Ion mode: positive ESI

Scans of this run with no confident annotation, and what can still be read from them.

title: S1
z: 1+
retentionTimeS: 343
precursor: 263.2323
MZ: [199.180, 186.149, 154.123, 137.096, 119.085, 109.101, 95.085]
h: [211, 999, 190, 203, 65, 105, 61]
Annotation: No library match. Formula candidates: C13H31N2O3+, score 0.48.

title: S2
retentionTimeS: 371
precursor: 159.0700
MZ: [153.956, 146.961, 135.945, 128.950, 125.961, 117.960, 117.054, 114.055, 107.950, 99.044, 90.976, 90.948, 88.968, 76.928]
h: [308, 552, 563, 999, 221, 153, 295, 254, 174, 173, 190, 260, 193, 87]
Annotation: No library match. Formula: undetermined.

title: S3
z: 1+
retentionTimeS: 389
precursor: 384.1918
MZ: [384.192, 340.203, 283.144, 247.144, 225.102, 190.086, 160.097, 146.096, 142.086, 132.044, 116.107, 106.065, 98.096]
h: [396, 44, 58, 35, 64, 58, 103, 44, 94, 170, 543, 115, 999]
assignment: ["C21H26N3O4+ (precursor)", "C20H26N3O2+ (loss of CO2)", "C17H19N2O2+", null, "C14H13N2O+", "C11H12NO2+", "C7H14NO3+", "C10H12N+", "C7H12NO2+", "C8H6NO+", "C6H14NO+", "C7H8N+", "C6H12N+"]
Annotation: Ion C21H26N3O4+, likely [M+H]+ of C21H25N3O4; structure open.

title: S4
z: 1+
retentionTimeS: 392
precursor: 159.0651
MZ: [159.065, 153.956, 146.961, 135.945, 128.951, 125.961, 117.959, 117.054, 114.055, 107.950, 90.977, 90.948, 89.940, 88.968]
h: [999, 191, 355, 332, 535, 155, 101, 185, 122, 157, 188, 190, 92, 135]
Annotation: Likely inorganic or metal-containing ion.

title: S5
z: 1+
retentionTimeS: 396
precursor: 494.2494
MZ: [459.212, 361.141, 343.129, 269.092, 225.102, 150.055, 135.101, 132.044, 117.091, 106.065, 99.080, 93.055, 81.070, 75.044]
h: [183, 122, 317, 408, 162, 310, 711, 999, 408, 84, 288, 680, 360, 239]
assignment: ["C24H31N2O7+ (loss of H2O + NH3)", "C21H19N3O3+•", null, "C15H13N2O3+", "C14H13N2O+", "C8H8NO2+", "C6H15O3+", "C8H6NO+", "C6H13O2+", "C7H8N+", "C6H11O+", "C3H9O3+", "C6H9+", "C3H7O2+"]
Annotation: Tentative composition C24H36N3O8+. This ion alone may not settle the call.

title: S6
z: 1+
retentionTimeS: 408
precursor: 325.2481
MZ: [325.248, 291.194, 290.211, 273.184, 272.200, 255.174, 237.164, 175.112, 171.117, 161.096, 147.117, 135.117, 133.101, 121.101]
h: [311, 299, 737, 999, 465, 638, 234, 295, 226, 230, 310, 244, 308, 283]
assignment: ["C18H33N2O3+ (precursor)", null, "C18H28NO2+ (loss of H2O + NH3)", null, "C18H26NO+ (loss of 2 H2O + NH3)", null, null, "C12H15O+", "C13H15+", "C11H13O+", "C11H15+", "C10H15+", "C10H13+", "C9H13+"]
Annotation: Tentative composition C18H33N2O3+. This spectrum alone may not be enough to confirm it.

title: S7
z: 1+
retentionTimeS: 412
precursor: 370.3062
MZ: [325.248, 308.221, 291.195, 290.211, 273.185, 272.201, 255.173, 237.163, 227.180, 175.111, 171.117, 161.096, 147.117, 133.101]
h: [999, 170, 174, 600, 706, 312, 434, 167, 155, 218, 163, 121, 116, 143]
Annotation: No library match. Formula: undetermined. Losses from the precursor: C2H7N to 325.248.

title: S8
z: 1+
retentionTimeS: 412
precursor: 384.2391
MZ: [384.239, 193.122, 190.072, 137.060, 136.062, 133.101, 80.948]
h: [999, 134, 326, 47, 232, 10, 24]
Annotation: Tentative composition C20H34NO6+. A better scan would help confirm this.

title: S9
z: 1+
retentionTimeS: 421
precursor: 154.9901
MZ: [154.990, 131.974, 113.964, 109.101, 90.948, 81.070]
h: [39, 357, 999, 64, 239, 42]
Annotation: Reads as iron adduct ion (FeC4H7N2O+).

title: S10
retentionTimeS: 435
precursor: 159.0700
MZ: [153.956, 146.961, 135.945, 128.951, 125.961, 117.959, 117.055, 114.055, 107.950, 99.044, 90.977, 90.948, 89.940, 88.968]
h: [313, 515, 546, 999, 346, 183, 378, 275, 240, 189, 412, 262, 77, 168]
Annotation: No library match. Formula: undetermined.

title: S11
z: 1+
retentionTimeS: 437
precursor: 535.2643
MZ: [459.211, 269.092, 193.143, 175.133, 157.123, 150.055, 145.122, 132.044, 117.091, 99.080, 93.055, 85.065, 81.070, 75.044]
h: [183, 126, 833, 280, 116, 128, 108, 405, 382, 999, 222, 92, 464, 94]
assignment: ["C24H31N2O7+ (loss of C3H8O2)", "C15H13N2O3+", "C9H21O4+", "C9H19O3+", "C9H17O2+", "C8H8NO2+", "C8H17O2+", "C8H6NO+", "C6H13O2+", "C6H11O+", "C3H9O3+", "C5H9O+", "C6H9+", "C3H7O2+"]
Annotation: Ion C27H39N2O9+, likely [M+H]+ of C27H38N2O9; structure open.

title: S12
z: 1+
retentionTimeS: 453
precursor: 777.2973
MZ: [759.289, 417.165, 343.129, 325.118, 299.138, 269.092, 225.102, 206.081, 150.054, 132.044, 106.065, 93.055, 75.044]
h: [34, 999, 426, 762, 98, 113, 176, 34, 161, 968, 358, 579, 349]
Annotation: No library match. Formula: undetermined.

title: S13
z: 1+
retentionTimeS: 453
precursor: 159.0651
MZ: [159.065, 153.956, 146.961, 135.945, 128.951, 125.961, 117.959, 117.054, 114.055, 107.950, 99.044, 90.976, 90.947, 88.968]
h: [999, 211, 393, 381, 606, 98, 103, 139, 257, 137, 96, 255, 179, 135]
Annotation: Tentative composition C7H11O4+. This spectrum alone may not be enough to confirm it. Much of the strong signal is not assigned to this ion.

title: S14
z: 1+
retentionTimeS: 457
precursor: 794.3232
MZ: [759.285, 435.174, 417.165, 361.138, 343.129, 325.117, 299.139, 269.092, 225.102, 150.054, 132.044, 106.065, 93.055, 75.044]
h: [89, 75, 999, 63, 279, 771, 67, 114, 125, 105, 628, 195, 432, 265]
assignment: ["C39H43N4O12+ (loss of H2O + NH3)", null, null, "C18H21N2O6+", "C18H19N2O5+", "C18H17N2O4+", "C17H19N2O3+", "C15H13N2O3+", "C14H13N2O+", "C8H8NO2+", "C8H6NO+", "C7H8N+", "C3H9O3+", "C3H7O2+"]
Annotation: Tentative composition C39H48N5O13+.

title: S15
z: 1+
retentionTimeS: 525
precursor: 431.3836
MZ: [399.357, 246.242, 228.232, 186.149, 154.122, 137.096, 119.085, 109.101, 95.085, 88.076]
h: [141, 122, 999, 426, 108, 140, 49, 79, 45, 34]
assignment: ["C23H47N2O3+ (loss of CH4O)", "C14H32NO2+", "C14H30NO+", "C10H20NO2+", "C9H16NO+", "C9H13O+", "C9H11+", "C8H13+", "C7H11+", null]
Annotation: Ion C24H51N2O4+, likely [M+H]+ of C24H50N2O4; structure open.

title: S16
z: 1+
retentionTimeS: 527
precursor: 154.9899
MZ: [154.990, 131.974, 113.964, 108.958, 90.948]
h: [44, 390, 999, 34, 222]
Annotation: Likely inorganic or metal-containing ion.

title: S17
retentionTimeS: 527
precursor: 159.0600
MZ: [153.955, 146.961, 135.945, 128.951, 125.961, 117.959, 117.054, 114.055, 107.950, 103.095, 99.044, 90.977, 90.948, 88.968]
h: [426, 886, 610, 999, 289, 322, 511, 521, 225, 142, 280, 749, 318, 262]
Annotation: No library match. Formula: undetermined.

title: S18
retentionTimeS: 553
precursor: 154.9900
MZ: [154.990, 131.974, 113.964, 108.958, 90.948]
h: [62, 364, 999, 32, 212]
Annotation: Likely inorganic or metal-containing ion.

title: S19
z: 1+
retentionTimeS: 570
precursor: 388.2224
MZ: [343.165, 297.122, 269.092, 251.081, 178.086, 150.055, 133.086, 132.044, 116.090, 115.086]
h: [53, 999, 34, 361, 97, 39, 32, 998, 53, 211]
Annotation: Ion C21H30N3O4+, likely [M+NH4]+ of C21H26N2O4; structure open. Much of the strong signal is not assigned to this ion.

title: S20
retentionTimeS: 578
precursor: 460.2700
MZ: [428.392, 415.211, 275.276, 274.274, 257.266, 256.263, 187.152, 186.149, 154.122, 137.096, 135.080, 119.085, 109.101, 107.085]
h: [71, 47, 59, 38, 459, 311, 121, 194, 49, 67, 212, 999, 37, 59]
assignment: [null, "C25H27N4O2+ (loss of C2H7N)", null, null, null, null, null, "C10H20NO2+", "C9H16NO+", "C9H13O+", "C9H11O+", "C9H11+", null, "C8H11+"]
Annotation: Tentative composition C27H34N5O2+.

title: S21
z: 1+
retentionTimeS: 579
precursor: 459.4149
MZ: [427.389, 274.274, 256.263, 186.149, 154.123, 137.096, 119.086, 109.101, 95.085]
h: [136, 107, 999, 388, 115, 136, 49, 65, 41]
assignment: ["C25H51N2O3+ (loss of CH4O)", "C16H36NO2+", "C16H34NO+", "C10H20NO2+", "C9H16NO+", "C9H13O+", "C9H11+", "C8H13+", "C7H11+"]
Annotation: Tentative composition C26H55N2O4+.

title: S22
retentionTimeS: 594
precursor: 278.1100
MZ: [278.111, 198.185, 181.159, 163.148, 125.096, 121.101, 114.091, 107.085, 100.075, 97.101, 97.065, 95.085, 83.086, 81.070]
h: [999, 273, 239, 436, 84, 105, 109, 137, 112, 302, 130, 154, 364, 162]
assignment: ["C12H25BrNO+ (precursor)", "C12H24NO+ (loss of HBr)", null, null, "C8H13O+", "C9H13+", "C6H12NO+", "C8H11+", "C5H10NO+", "C7H13+", "C6H9O+", "C7H11+", "C6H11+", "C6H9+"]
Annotation: Ion C12H25BrNO+, likely [M+H]+ of C12H24BrNO; structure open.
Ranked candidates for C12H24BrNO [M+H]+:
  0.37 12-bromododecanamide, NC(=O)CCCCCCCCCCCBr
  0.63 not listed

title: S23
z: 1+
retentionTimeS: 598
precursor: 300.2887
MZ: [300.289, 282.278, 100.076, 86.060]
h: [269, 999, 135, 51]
assignment: ["C18H38NO2+ (precursor)", "C18H36NO+ (loss of H2O)", "C5H10NO+", "C4H8NO+"]
Annotation: Tentatively the lipid SPB 18:1;O2 (C18H37NO2, [M+H]+).

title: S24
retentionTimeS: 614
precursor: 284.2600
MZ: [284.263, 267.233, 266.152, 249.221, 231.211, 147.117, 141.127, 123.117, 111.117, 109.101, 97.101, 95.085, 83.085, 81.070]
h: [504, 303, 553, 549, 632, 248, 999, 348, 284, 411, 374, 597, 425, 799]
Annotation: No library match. Formula: undetermined. Losses from the precursor: NH3 to 267.233.

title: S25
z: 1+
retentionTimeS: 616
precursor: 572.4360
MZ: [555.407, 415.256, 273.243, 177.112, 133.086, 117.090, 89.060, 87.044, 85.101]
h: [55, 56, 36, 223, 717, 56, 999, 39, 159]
assignment: ["C28H59O10+ (loss of NH3)", null, null, "C8H17O4+", "C6H13O3+", "C6H13O2+", "C4H9O2+", null, "C6H13+"]
Annotation: [M+NH4]+ of C28H58O10; a weak lead is CCCCCCCCCCOCCOCCOCCOCCOCCOCCOCCOCCOCCO or something close to it.
Ranked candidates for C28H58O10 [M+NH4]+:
  0.51 CCCCCCCCCCOCCOCCOCCOCCOCCOCCOCCOCCOCCO
  0.04 CC(C)CCCCCCCOCCOCCOCCOCCOCCOCCOCCOCCOCCO
  0.45 not listed

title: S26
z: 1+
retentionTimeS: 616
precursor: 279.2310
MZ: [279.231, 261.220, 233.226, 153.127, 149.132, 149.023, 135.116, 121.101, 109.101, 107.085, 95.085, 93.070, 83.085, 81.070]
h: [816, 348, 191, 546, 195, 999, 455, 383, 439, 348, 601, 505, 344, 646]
assignment: ["C18H31O2+ (precursor)", "C18H29O+ (loss of H2O)", "C17H29+ (loss of CH2O2)", "C10H17O+", "C11H17+", null, "C10H15+", "C9H13+", "C8H13+", "C8H11+", "C7H11+", "C7H9+", "C6H11+", "C6H9+"]
Annotation: Ion formula C18H31O2+; adduct and structure open.

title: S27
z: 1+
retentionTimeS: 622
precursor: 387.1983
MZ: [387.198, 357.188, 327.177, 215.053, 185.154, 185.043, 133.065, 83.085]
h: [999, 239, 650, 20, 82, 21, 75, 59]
assignment: ["C17H32NaO8+ (precursor)", "C16H30NaO7+ (loss of CH2O)", "C15H28NaO6+ (loss of C2H4O2)", null, "C11H21O2+", null, "C9H9O+", "C6H11+"]
Annotation: Tentative composition C17H32NaO8+.

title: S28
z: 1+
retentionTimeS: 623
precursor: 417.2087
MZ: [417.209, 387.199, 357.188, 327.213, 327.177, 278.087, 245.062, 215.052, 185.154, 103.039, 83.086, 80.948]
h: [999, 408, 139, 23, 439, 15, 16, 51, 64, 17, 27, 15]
assignment: ["C18H34NaO9+ (precursor)", "C17H32NaO8+ (loss of CH2O)", "C16H30NaO7+ (loss of C2H4O2)", "C16H32NaO5+ (loss of C2H2O4)", "C15H28NaO6+ (loss of C3H6O3)", null, null, "C7H12NaO6+", "C11H21O2+", null, "C6H11+", null]
Annotation: Ion C18H34NaO9+, likely [M+Na]+ of C18H34O9; structure open. This ion alone may not settle the call.

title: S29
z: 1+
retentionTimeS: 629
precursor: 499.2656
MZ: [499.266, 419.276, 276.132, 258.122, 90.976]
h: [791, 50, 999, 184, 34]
assignment: ["C27H40NaO7+ (precursor)", null, "C14H21NaO4+•", "C14H19NaO3+•", null]
Annotation: Ion C27H40NaO7+, likely [M+Na]+ of C27H40O7; structure open. This ion alone may not settle the call.
